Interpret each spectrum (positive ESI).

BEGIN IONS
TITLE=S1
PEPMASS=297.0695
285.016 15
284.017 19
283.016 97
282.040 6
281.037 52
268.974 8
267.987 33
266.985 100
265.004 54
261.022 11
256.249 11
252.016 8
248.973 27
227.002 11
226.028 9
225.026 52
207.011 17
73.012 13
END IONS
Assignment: Likely metal adduct ion. (p = 0.70). Elutes at 5.8 min.

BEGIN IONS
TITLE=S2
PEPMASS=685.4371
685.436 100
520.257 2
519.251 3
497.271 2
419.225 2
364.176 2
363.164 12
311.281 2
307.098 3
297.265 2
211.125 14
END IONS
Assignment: Ion formula C42H63NaO4P+; adduct and structure open. Another ion of the same compound would help confirm this. Elutes at 5.9 min.

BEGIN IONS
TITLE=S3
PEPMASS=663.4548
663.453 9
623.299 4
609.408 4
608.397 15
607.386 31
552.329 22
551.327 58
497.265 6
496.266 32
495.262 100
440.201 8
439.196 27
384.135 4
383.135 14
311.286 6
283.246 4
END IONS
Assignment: Ion formula probably C42H64O4P+. The call may need more than this one scan. Elutes at 5.9 min.

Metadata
Instrument: impact HD
This injection: run type: pooled QC
Study: Human Skin Microbiome Isolates
